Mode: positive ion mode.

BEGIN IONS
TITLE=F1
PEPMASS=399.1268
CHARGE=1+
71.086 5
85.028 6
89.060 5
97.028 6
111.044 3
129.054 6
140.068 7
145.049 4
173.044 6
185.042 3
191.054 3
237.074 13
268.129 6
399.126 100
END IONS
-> Likely formula C16H24O10 ([M+Na]+, ion C16H24NaO10+). Retention time: 0.4 min.
Peaks: 399.126: C16H24NaO10+ (precursor) | 237.074: C10H14NaO5+ | 185.042: C6H10NaO5+ | 173.044: C7H9O5+ | 145.049: C6H9O4+ | 129.054: C6H9O3+ | 111.044: C6H7O2+ | 97.028: C5H5O2+ | 89.060: C4H9O2+ | 85.028: C4H5O2+ | 71.086: C5H11+

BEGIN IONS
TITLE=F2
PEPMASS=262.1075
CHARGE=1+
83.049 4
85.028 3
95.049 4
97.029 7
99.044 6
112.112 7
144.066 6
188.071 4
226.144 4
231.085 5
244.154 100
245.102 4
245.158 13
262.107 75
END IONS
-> The ion is C14H16NO4+. A better scan would help confirm this. Some main peaks are unassigned, so the spectrum may be mixed. Retention time: 0.5 min.

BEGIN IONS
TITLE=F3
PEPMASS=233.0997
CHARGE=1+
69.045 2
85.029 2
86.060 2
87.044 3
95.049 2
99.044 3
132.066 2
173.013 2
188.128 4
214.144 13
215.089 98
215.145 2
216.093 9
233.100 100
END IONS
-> Best ion formula, uncertain: C8H18NaO6+. Retention time: 0.5 min.
Peaks: 233.100: C8H18NaO6+ (precursor) | 215.089: C8H16NaO5+

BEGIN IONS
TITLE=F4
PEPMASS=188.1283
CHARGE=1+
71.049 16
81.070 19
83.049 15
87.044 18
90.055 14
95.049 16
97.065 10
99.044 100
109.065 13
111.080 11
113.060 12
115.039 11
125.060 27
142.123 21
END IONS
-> Likely formula C9H17NO3 ([M+H]+, ion C9H18NO3+). Retention time: 0.5 min.
Peaks: 142.123: C8H16NO+ | 125.060: C7H9O2+ | 115.039: C5H7O3+ | 113.060: C6H9O2+ | 111.080: C7H11O+ | 109.065: C7H9O+ | 99.044: C5H7O2+ | 97.065: C6H9O+ | 95.049: C6H7O+ | 90.055: C3H8NO2+ | 87.044: C4H7O2+ | 83.049: C5H7O+ | 81.070: C6H9+ | 71.049: C4H7O+

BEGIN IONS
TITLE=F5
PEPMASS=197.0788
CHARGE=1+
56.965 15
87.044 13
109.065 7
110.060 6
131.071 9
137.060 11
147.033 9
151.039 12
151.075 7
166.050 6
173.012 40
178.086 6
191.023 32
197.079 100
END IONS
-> Best ion formula, uncertain: C8H14NaO4+. A better scan would help confirm this. Retention time: 0.5 min.

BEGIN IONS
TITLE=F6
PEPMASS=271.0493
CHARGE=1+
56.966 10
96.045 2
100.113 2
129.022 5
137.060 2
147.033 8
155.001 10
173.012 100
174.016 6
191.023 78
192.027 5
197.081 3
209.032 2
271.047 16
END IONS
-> Likely metal adduct ion. Retention time: 0.5 min.

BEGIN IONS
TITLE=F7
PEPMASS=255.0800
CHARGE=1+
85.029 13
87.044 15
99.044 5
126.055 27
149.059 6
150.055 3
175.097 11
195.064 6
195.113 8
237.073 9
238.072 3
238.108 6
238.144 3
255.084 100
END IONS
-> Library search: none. Formula candidates: C11H15N2O3S+ 0.72; C7H15N2O8+ 0.12. If right, neutral C11H14N2O3S, [M+H]+. Assuming C11H15N2O3S+: fragments: 195.113 C10H15N2O2+, 150.055 C8H8NO2+, 149.059 C9H9O2+, 126.055 C6H8NO2+, 99.044 C5H7O2+, 87.044 C4H7O2+, 85.029 C4H5O2+. Retention time: 0.4 min.

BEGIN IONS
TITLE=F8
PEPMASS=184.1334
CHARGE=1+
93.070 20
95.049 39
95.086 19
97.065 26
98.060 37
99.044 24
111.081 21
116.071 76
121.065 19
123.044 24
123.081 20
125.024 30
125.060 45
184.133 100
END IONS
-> Likely formula C10H17NO2 ([M+H]+, ion C10H18NO2+). Retention time: 0.5 min.
Peaks: 184.133: C10H18NO2+ (precursor) | 125.060: C7H9O2+ | 121.065: C8H9O+ | 116.071: C5H10NO2+ | 111.081: C7H11O+ | 99.044: C5H7O2+ | 98.060: C5H8NO+ | 97.065: C6H9O+ | 95.086: C7H11+ | 95.049: C6H7O+ | 93.070: C7H9+

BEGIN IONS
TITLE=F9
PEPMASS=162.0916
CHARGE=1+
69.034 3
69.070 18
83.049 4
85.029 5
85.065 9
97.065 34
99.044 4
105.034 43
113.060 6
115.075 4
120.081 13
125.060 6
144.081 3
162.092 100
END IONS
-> Likely formula C10H11NO ([M+H]+, ion C10H12NO+). Retention time: 0.4 min.
Peaks: 162.092: C10H12NO+ (precursor) | 144.081: C10H10N+ | 120.081: C8H10N+ | 105.034: C7H5O+ | 97.065: C6H9O+ | 85.065: C5H9O+ | 83.049: C5H7O+ | 69.070: C5H9+ | 69.034: C4H5O+

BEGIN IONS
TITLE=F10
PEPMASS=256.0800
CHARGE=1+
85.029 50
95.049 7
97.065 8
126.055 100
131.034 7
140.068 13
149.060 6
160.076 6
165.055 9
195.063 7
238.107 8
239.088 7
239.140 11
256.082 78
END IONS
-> [M+H]+ of C11H13NO6; a weak lead is Diroximel, COC(=O)C=CC(=O)OCCN1C(=O)CCC1=O or something close to it. Retention time: 0.4 min.
Peaks: 256.082: C11H14NO6+ (precursor) | 165.055: C9H9O3+ | 160.076: C10H10NO+ | 149.060: C9H9O2+ | 131.034: C5H7O4+ | 126.055: C6H8NO2+ | 97.065: C6H9O+ | 95.049: C6H7O+ | 85.029: C4H5O2+
Chance of each structure for C11H13NO6 [M+H]+: Diroximel, COC(=O)C=CC(=O)OCCN1C(=O)CCC1=O (16%) | none of these (84%)

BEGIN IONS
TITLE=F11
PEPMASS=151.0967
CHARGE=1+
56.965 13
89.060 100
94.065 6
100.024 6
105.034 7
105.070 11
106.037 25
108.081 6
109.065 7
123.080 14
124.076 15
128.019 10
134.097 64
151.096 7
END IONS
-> Best ion formula, uncertain: C6H15O4+. Retention time: 0.4 min.

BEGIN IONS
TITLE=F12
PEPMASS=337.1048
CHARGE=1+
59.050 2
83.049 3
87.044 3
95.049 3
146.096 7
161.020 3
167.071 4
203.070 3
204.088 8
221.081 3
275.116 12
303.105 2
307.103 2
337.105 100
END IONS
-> Best ion formula, uncertain: C18H18NaO5+. A better scan would help confirm this. Retention time: 0.4 min.

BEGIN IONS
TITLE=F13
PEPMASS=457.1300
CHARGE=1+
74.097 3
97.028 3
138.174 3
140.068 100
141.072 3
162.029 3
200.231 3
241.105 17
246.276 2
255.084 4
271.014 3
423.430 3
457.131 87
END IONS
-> The ion is C18H26NaO12+. Another ion of the same compound would help confirm this. Retention time: 0.5 min.

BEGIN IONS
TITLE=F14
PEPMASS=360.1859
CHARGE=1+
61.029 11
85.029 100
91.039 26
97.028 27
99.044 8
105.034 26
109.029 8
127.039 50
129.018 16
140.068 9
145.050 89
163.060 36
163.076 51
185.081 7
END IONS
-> Likely formula C13H26O10 ([M+NH4]+, ion C13H30NO10+). A better scan would help confirm this. Retention time: 0.4 min.
Peaks: 185.081: C9H13O4+ | 163.076: C10H11O2+ | 163.060: C6H11O5+ | 145.050: C6H9O4+ | 129.018: C5H5O4+ | 127.039: C6H7O3+ | 109.029: C6H5O2+ | 105.034: C7H5O+ | 99.044: C5H7O2+ | 97.028: C5H5O2+ | 91.039: C3H7O3+ | 85.029: C4H5O2+ | 61.029: C2H5O2+

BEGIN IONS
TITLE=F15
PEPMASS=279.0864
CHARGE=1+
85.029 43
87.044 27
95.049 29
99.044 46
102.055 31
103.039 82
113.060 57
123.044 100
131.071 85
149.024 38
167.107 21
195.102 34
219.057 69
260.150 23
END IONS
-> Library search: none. No confident formula. Low-mass fragments fit 103.039 C4H7O3+, 102.055 C4H8NO2+, 87.044 C4H7O2+, 85.029 C4H5O2+. Retention time: 0.5 min.

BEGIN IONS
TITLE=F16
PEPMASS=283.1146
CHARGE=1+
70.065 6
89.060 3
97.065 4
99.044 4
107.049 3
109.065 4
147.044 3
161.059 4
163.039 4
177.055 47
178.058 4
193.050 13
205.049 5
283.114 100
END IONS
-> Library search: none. No confident formula. Low-mass fragments fit 89.060 C4H9O2+, 70.065 C4H8N+. Retention time: 0.5 min.

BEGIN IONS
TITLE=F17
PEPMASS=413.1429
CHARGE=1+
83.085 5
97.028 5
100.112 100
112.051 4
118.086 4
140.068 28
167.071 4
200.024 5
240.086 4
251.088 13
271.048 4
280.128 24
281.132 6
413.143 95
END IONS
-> Best ion formula, uncertain: C17H26NaO10+. A better scan would help confirm this. Retention time: 0.5 min.

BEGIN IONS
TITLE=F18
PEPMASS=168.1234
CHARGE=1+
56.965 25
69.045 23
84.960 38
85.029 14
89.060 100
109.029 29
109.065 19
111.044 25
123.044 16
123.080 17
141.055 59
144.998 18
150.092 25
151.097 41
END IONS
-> [M+NH4]+ of C6H14O4; best candidate, uncertain: Triethylene glycol, OCCOCCOCCO. Some main peaks are unassigned, so the spectrum may be mixed. Retention time: 0.4 min.

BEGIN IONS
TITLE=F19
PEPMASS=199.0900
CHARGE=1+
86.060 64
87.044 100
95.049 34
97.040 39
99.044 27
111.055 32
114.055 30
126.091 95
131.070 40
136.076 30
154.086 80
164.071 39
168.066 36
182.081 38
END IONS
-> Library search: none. No confident formula. Low-mass fragments fit 111.055 C5H7N2O+, 97.040 C4H5N2O+, 86.060 C4H8NO+. Retention time: 0.5 min.

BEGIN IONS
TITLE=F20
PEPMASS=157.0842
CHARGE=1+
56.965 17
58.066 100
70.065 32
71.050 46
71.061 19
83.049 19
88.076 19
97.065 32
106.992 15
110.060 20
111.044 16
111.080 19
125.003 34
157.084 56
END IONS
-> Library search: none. No confident formula. Low-mass fragments fit 88.076 C4H10NO+. Retention time: 0.4 min.

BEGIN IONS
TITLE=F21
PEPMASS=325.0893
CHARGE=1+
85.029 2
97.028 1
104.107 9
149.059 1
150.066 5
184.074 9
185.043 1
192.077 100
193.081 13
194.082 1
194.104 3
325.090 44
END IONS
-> Best ion formula, uncertain: C13H18NaO8+. Retention time: 0.5 min.

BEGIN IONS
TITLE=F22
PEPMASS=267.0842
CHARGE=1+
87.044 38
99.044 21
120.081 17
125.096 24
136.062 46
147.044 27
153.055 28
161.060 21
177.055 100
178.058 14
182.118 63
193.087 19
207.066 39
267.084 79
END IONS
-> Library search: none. No confident formula. Low-mass fragments fit 120.081 C8H10N+, 87.044 C4H7O2+. Retention time: 0.5 min.

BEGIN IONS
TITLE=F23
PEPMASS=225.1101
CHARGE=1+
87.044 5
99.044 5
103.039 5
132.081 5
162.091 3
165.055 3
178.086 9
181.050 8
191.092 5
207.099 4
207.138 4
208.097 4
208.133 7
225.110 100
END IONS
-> Likely formula C10H18O4 ([M+Na]+, ion C10H18NaO4+). Retention time: 0.5 min.

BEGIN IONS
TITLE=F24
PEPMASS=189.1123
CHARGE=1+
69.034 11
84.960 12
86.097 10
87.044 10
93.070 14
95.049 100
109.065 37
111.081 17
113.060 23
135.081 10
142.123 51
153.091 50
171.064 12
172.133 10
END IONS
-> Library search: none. No confident formula. Neutral losses: 2 H2O to 153.091. Low-mass fragments fit 87.044 C4H7O2+, 86.097 C5H12N+. Retention time: 0.5 min.

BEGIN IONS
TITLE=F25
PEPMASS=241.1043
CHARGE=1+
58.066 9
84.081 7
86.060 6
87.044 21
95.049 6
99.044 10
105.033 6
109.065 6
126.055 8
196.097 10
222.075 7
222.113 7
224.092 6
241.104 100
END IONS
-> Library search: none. No confident formula. Low-mass fragments fit 87.044 C4H7O2+, 86.060 C4H8NO+, 84.081 C5H10N+, 58.066 C3H8N+. Retention time: 0.4 min.

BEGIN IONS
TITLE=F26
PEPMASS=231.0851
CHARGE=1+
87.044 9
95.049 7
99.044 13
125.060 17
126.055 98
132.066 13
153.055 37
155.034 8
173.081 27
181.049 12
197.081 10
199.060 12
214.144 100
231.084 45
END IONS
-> The ion is C8H16NaO6+. A better scan would help confirm this. Some main peaks are unassigned, so the spectrum may be mixed. Retention time: 0.5 min.

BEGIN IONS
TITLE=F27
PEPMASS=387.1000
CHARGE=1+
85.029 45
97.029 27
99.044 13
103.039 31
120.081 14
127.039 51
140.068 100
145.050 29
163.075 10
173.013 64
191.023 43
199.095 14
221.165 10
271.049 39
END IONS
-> Likely metal adduct ion. A better scan would help confirm this. Retention time: 0.5 min.

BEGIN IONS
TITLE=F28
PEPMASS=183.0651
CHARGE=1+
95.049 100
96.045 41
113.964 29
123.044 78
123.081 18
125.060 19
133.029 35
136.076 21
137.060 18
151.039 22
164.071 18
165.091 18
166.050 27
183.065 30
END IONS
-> The ion is C9H11O4+. A better scan would help confirm this. Retention time: 0.4 min.
Peaks: 183.065: C9H11O4+ (precursor) | 151.039: C8H7O3+ | 137.060: C8H9O2+ | 133.029: C8H5O2+ | 125.060: C7H9O2+ | 123.044: C7H7O2+ | 95.049: C6H7O+
Chance of each structure for C9H10O4 [M+H]+: Syringaldehyde, COc1cc(C=O)cc(OC)c1O (23%) | none of these (77%)

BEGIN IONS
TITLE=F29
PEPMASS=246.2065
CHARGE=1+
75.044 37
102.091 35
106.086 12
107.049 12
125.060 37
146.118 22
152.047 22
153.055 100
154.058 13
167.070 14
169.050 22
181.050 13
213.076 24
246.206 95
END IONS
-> Best ion formula, uncertain: C13H28NO3+. Retention time: 0.4 min.

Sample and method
Sample origin: Homo sapiens
Acquired on: Q Exactive
Run details: time: day 3; material: oral cavity swab; extract: ethanol-water (9:1); method: C18 reverse phase, positive ESI, Q Exactive
